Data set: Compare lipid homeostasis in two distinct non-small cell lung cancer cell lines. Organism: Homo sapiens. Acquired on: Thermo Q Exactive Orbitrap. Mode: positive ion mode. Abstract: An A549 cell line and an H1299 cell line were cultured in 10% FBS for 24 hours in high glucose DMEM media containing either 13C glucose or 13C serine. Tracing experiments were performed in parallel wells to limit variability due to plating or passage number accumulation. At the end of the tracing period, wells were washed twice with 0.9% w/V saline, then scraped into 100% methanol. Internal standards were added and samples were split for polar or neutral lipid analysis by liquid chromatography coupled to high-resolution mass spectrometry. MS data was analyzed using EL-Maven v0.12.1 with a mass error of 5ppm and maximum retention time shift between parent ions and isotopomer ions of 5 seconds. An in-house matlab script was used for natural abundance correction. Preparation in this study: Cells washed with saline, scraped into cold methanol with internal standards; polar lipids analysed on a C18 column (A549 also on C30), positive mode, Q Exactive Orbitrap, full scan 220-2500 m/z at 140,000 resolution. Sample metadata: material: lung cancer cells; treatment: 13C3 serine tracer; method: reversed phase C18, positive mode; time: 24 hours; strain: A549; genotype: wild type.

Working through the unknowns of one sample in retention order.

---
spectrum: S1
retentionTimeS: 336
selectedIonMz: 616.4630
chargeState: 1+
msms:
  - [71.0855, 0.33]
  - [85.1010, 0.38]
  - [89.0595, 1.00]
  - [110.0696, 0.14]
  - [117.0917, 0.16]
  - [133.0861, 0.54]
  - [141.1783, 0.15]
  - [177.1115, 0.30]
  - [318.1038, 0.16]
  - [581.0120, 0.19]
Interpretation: [M+NH4]+ of C30H62O11; a weak lead is CCCCCCCCCCOCCOCCOCCOCCOCCOCCOCCOCCOCCOCCO or something close to it. Class: Organooxygen compounds.
Ranked candidates for C30H62O11 [M+NH4]+: CCCCCCCCCCOCCOCCOCCOCCOCCOCCOCCOCCOCCOCCO: 0.58; other: 0.42
Peaks: 71.0855 C5H11+; 85.1010 C6H13+; 89.0595 C4H9O2+; 117.0917 C6H13O2+; 133.0861 C6H13O3+; 177.1115 C8H17O4+

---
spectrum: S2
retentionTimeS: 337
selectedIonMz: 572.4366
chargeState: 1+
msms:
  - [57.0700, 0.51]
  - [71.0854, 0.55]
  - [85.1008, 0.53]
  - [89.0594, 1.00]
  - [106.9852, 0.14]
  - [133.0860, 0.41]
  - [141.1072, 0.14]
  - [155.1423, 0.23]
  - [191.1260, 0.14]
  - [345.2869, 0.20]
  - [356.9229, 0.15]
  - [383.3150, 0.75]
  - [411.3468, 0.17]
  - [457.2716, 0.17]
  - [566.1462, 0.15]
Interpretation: [M+NH4]+ of C28H58O10; a weak lead is CCCCCCCCCCOCCOCCOCCOCCOCCOCCOCCOCCOCCO or something close to it. A better scan would help confirm this.
Ranked candidates for C28H58O10 [M+NH4]+: CCCCCCCCCCOCCOCCOCCOCCOCCOCCOCCOCCOCCO: 0.53; other: 0.47
Peaks: 57.0700 C4H9+; 71.0854 C5H11+; 85.1008 C6H13+; 89.0594 C4H9O2+; 133.0860 C6H13O3+; 155.1423 C10H19O+; 411.3468 C25H47O4+

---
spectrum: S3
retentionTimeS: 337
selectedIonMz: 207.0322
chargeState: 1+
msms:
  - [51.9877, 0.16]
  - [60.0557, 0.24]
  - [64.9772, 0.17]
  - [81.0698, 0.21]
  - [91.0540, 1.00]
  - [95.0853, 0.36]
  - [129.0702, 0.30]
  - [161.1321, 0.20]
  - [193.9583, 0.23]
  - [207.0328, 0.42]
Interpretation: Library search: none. Formula: undetermined. Low-mass fragments fit 91.0540 C7H7+, 81.0698 C6H9+.

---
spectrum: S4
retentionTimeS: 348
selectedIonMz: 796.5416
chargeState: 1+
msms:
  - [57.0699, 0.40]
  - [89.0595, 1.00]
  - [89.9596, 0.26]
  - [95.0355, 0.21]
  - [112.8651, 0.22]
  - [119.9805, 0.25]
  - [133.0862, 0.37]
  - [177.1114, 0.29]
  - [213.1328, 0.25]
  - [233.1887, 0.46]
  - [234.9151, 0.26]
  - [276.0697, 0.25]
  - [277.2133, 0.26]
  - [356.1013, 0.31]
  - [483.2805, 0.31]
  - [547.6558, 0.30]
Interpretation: Best ion formula, uncertain: C40H78NO14+. A better scan would help confirm this.
Peaks: 57.0699 C4H9+; 89.0595 C4H9O2+; 133.0862 C6H13O3+; 177.1114 C8H17O4+; 233.1887 C16H25O+; 483.2805 C22H43O11+

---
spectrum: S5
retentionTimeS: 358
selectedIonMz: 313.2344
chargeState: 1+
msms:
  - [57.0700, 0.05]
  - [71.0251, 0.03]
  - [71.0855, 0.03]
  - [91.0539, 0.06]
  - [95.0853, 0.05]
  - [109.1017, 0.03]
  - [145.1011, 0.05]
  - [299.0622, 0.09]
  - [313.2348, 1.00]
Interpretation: Ion formula C16H34NaO4+; adduct and structure open. Class: Organooxygen compounds. Another ion of the same compound would help confirm this.
Peaks: 57.0700 C4H9+; 71.0855 C5H11+; 91.0539 C7H7+; 95.0853 C7H11+; 109.1017 C8H13+; 313.2348 C16H34NaO4+ precursor

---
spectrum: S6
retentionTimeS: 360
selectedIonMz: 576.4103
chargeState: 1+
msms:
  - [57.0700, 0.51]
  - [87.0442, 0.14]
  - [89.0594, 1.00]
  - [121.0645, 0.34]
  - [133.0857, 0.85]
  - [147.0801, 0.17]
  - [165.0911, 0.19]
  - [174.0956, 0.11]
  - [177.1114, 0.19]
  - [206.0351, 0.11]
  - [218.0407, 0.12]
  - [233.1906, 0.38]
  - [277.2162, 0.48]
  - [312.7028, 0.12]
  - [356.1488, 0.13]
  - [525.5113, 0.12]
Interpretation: Tentatively Anapoe-X-114, CC(C)(C)CC(C)(C)c1ccc(OCCOCCOCCOCCOCCOCCOCCOCCO)cc1 (C30H54O9, [M+NH4]+).
Ranked candidates for C30H54O9 [M+NH4]+: Anapoe-X-114, CC(C)(C)CC(C)(C)c1ccc(OCCOCCOCCOCCOCCOCCOCCOCCO)cc1: 0.51; CCCCCCCCc1ccc(OCCOCCOCCOCCOCCOCCOCCOCCO)cc1: 0.11; other: 0.38
Peaks: 57.0700 C4H9+; 87.0442 C4H7O2+; 89.0594 C4H9O2+; 121.0645 C8H9O+; 133.0857 C6H13O3+; 147.0801 C10H11O+; 165.0911 C10H13O2+; 177.1114 C8H17O4+; 218.0407 C8H10O7+•; 277.2162 C18H29O2+

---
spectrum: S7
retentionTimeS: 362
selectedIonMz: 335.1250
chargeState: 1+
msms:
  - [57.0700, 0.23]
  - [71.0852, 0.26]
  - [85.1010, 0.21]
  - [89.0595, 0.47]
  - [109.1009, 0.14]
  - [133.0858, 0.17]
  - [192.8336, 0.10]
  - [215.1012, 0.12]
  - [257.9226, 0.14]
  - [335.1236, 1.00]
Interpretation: Likely formula C19H20O4 ([M+Na]+, ion C19H20NaO4+). Another ion of the same compound would help confirm this.
Peaks: 57.0700 C4H9+; 71.0852 C5H11+; 85.1010 C6H13+; 109.1009 C8H13+; 335.1236 C19H20NaO4+ precursor

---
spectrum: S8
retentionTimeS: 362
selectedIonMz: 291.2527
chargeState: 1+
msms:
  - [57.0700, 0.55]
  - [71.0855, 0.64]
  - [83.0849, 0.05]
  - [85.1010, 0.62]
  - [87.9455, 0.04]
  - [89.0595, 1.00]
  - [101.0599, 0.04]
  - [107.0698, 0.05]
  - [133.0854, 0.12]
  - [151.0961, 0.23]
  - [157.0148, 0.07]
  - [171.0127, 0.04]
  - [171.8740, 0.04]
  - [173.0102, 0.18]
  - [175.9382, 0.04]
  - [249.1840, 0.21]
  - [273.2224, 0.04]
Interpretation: [M+H]+ of C16H34O4; a weak lead is 2-[2-(2-decoxyethoxy)ethoxy]ethanol, CCCCCCCCCCOCCOCCOCCO or something close to it. Class: Organooxygen compounds.
Ranked candidates for C16H34O4 [M+H]+: 2-[2-(2-decoxyethoxy)ethoxy]ethanol, CCCCCCCCCCOCCOCCOCCO: 0.52; 2-[2-(2-decan-2-yloxyethoxy)ethoxy]ethanol, CCCCCCCCC(C)OCCOCCOCCO: 0.04; other: 0.44
Peaks: 57.0700 C4H9+; 71.0855 C5H11+; 83.0849 C6H11+; 85.1010 C6H13+; 107.0698 C4H11O3+; 151.0961 C6H15O4+

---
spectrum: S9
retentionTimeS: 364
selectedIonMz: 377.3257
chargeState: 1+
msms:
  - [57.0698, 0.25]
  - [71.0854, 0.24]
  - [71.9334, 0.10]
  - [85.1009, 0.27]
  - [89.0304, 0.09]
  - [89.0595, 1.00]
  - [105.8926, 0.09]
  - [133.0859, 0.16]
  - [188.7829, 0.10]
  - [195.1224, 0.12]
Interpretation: [M+H]+ of C21H44O5; a weak lead is 2-[2-[2-(2-tridecoxyethoxy)ethoxy]ethoxy]ethanol, CCCCCCCCCCCCCOCCOCCOCCOCCO or something close to it. Class: Organooxygen compounds.
Ranked candidates for C21H44O5 [M+H]+: 2-[2-[2-(2-tridecoxyethoxy)ethoxy]ethoxy]ethanol, CCCCCCCCCCCCCOCCOCCOCCOCCO: 0.34; other: 0.66
Peaks: 57.0698 C4H9+; 71.0854 C5H11+; 85.1009 C6H13+; 195.1224 C8H19O5+

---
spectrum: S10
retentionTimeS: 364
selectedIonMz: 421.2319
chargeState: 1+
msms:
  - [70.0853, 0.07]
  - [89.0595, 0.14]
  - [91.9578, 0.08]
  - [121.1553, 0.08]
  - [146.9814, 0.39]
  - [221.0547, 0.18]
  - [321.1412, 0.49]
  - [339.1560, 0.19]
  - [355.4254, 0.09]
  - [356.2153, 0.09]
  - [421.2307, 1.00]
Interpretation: Tentatively Tri(butoxyethyl)phosphate, CCCCOCCOP(=O)(OCCOCCCC)OCCOCCCC (C18H39O7P, [M+Na]+).

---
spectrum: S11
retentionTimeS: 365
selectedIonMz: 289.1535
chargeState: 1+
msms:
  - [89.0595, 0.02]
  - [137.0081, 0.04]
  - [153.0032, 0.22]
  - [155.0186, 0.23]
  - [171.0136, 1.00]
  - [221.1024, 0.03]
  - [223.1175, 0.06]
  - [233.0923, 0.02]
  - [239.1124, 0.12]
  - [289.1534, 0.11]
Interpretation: Ion formula C12H27NaO4P+; adduct and structure open. Another ion of the same compound would help confirm this. Much of the strong signal is not assigned to this ion.

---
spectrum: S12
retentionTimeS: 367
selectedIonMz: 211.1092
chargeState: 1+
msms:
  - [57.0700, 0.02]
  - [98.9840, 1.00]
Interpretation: Tentatively Di-n-butyl phosphate, CCCCOP(=O)(O)OCCCC (C8H19O4P, [M+H]+). Class: Organic phosphoric acids and derivatives.
Ranked candidates for C8H19O4P [M+H]+: Di-n-butyl phosphate, CCCCOP(=O)(O)OCCCC: 0.62; bis(2-methylpropyl) hydrogen phosphate, CC(C)COP(=O)(O)OCC(C)C: 0.05; other: 0.33
Peaks: 98.9840 H4O4P+

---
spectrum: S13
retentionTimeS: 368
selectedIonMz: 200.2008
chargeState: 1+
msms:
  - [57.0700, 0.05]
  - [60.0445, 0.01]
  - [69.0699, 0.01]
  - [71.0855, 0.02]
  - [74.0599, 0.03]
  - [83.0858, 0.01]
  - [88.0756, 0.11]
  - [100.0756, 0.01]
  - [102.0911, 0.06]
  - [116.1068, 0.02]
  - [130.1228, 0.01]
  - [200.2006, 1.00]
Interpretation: [M+H]+ of C12H25NO; probably Dodecanamide, CCCCCCCCCCCC(N)=O or a near isomer. Class: Fatty Acyls.
Ranked candidates for C12H25NO [M+H]+: Dodecanamide, CCCCCCCCCCCC(N)=O: 0.76; other: 0.24
Peaks: 57.0700 C4H9+; 60.0445 C2H6NO+; 69.0699 C5H9+; 71.0855 C5H11+; 74.0599 C3H8NO+; 83.0858 C6H11+; 88.0756 C4H10NO+; 100.0756 C5H10NO+; 102.0911 C5H12NO+; 116.1068 C6H14NO+; 130.1228 C7H16NO+; 200.2006 C12H26NO+ precursor

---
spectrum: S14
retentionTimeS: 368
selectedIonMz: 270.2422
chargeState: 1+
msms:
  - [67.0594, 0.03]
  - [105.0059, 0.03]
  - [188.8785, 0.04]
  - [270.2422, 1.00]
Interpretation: Best ion formula, uncertain: C16H32NO2+.

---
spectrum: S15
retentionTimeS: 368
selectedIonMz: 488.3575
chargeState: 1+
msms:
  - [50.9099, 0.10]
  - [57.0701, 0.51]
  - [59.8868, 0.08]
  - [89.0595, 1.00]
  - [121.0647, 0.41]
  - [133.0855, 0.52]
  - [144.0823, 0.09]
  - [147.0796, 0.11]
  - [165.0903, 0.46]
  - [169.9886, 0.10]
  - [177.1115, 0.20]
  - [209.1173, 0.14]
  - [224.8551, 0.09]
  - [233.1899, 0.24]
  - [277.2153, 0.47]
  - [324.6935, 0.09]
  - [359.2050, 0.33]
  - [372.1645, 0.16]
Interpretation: [M+NH4]+ of C26H46O7, probably CC(C)(C)CC(C)(C)c1ccc(OCCOCCOCCOCCOCCOCCO)cc1. Class: Benzene and substituted derivatives.
Ranked candidates for C26H46O7 [M+NH4]+: CC(C)(C)CC(C)(C)c1ccc(OCCOCCOCCOCCOCCOCCO)cc1: 0.76; other: 0.24
Peaks: 57.0701 C4H9+ (*C(C)(C)C); 121.0647 C8H9O+; 147.0796 C10H11O+; 165.0903 C10H13O2+; 209.1173 C12H17O3+; 233.1899 C16H25O+ (*CCOc1ccc(C(C)(C)CC(C)(C)C)cc1); 359.2050 C18H31O7+ (*c1ccc(OCCOCCOCCOCCOCCOCCO)cc1)

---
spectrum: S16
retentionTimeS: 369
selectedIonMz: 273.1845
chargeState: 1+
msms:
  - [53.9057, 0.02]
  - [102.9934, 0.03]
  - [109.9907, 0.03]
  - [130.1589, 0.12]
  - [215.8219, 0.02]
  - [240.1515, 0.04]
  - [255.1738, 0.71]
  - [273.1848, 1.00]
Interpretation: Tentatively Galaxolidone, CC1COC(=O)c2cc3c(cc21)C(C)(C)C(C)C3(C)C (C18H24O2, [M+H]+).
Ranked candidates for C18H24O2 [M+H]+: Galaxolidone, CC1COC(=O)c2cc3c(cc21)C(C)(C)C(C)C3(C)C: 0.51; other: 0.49
Peaks: 255.1738 C18H23O+; 273.1848 C18H25O2+ precursor

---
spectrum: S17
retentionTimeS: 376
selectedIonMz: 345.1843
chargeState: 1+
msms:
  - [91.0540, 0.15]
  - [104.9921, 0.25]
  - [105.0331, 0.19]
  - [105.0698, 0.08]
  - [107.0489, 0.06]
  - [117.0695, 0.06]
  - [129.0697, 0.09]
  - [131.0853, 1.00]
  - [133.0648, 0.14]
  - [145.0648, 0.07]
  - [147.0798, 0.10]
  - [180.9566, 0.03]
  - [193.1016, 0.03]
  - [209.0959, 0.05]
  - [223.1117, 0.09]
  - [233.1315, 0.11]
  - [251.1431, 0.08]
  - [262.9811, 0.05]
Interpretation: Best ion formula, uncertain: C24H25O2+.
Peaks: 91.0540 C7H7+; 105.0331 C7H5O+; 105.0698 C8H9+; 107.0489 C7H7O+; 117.0695 C9H9+; 129.0697 C10H9+; 131.0853 C10H11+; 133.0648 C9H9O+; 145.0648 C10H9O+; 147.0798 C10H11O+; 209.0959 C15H13O+; 223.1117 C16H15O+; 233.1315 C18H17+; 251.1431 C18H19O+

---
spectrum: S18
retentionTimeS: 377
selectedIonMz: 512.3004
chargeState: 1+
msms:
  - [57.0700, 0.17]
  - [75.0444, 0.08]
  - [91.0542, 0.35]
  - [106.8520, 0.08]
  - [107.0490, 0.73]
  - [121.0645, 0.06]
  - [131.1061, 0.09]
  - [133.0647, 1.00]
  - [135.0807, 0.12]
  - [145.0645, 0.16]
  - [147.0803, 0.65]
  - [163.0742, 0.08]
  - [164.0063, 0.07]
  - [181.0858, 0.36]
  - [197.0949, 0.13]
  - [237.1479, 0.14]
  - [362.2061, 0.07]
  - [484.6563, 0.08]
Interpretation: Best ion formula, uncertain: C30H42NO6+.
Peaks: 57.0700 C4H9+; 75.0444 C3H7O2+; 91.0542 C7H7+; 107.0490 C7H7O+; 121.0645 C8H9O+; 131.1061 C7H15O2+; 133.0647 C9H9O+; 135.0807 C9H11O+; 145.0645 C10H9O+; 147.0803 C10H11O+; 163.0742 C10H11O2+; 181.0858 C10H13O3+; 197.0949 C14H13O+; 237.1479 C14H21O3+

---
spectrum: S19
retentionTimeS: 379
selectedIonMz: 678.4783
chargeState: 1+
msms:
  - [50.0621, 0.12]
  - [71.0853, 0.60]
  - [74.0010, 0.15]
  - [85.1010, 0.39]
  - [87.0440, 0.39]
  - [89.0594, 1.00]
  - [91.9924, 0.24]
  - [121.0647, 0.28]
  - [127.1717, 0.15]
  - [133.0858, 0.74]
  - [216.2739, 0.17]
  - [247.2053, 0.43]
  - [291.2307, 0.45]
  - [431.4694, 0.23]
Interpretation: [M+NH4]+ of C35H64O11; a weak lead is CC(C)CCCCCCc1ccc(OCCOCCOCCOCCOCCOCCOCCOCCOCCOCCO)cc1 or something close to it. Class: Phenol ethers.
Ranked candidates for C35H64O11 [M+NH4]+: CCCCCCCCCc1ccc(OCCOCCOCCOCCOCCOCCOCCOCCOCCOCCO)cc1: 0.29; CCCCCCC(C)(C)c1ccc(OCCOCCOCCOCCOCCOCCOCCOCCOCCOCCO)cc1: 0.14; CC(C)C(C)CC(C)(C)c1ccc(OCCOCCOCCOCCOCCOCCOCCOCCOCCOCCO)cc1: 0.06; CC(C)CCCCCCc1ccc(OCCOCCOCCOCCOCCOCCOCCOCCOCCOCCO)cc1: 0.03; other: 0.48
Peaks: 71.0853 C5H11+; 85.1010 C6H13+; 87.0440 C4H7O2+; 89.0594 C4H9O2+; 121.0647 C8H9O+; 133.0858 C6H13O3+; 247.2053 C17H27O+; 291.2307 C19H31O2+

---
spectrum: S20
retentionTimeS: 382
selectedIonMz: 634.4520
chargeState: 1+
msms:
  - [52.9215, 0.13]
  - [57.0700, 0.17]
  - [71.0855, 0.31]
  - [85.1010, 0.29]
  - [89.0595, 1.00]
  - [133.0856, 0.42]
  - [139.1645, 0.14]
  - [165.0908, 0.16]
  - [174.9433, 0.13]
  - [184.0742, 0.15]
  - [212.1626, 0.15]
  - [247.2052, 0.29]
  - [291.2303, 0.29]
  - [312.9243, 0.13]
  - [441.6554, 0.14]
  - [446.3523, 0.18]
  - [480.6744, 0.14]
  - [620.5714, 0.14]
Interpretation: Tentatively Nonoxynol-9, CCCCCCCCCc1ccc(OCCOCCOCCOCCOCCOCCOCCOCCOCCO)cc1 (C33H60O10, [M+NH4]+). Class: Phenol ethers.
Ranked candidates for C33H60O10 [M+NH4]+: Nonoxynol-9, CCCCCCCCCc1ccc(OCCOCCOCCOCCOCCOCCOCCOCCOCCO)cc1: 0.56; other: 0.44
Peaks: 57.0700 C4H9+; 71.0855 C5H11+; 85.1010 C6H13+; 89.0595 C4H9O2+; 133.0856 C6H13O3+; 165.0908 C10H13O2+; 247.2052 C17H27O+; 291.2303 C19H31O2+

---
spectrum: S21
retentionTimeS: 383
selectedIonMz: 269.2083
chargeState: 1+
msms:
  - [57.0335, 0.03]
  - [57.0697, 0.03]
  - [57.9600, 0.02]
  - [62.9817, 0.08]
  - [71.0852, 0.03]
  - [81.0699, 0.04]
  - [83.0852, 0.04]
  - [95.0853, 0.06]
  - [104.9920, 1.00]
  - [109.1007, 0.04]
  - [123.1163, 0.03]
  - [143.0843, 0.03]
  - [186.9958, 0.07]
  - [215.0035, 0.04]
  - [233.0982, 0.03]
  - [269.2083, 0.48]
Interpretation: Ion formula C14H30NaO3+; adduct and structure open. Another ion of the same compound would help confirm this. Much of the strong signal is not assigned to this ion. The spectrum may be mixed.

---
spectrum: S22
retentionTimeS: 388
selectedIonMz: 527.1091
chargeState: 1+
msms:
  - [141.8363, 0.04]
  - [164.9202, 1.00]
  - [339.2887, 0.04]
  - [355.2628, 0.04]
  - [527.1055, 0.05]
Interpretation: Likely inorganic or metal-containing ion.

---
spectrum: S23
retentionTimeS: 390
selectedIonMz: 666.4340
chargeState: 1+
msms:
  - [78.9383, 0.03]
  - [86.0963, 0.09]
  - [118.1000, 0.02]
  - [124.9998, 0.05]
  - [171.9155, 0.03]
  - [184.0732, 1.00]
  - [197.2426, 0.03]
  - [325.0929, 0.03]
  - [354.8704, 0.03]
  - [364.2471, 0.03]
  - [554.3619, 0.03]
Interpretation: Tentatively the lipid PC 25:1;O2 (C33H64NO10P, [M+H]+).
Peaks: 86.0963 C5H12N+; 124.9998 C2H6O4P+; 184.0732 C5H15NO4P+

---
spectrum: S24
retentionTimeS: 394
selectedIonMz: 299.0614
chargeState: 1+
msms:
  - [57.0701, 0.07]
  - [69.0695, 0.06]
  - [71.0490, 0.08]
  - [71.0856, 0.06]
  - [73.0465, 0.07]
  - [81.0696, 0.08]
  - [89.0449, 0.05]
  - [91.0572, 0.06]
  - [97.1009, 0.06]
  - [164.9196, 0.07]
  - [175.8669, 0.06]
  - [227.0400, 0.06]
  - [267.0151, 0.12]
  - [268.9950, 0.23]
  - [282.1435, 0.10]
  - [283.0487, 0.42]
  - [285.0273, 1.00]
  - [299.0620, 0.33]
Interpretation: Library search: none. Formula: undetermined. Low-mass fragments fit 97.1009 C7H13+, 81.0696 C6H9+, 71.0856 C5H11+, 71.0490 C4H7O+, 69.0695 C5H9+, 57.0701 C4H9+.

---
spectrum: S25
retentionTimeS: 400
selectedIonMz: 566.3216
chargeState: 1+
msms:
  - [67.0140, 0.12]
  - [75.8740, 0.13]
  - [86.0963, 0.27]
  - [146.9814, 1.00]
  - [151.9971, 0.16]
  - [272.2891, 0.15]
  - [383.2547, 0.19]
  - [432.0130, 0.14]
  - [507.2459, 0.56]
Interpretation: Likely the lipid LPC 20:4 (C28H50NO7P, [M+Na]+).
Peaks: 86.0963 C5H12N+; 146.9814 C2H5NaO4P+; 507.2459 C25H41NaO7P+
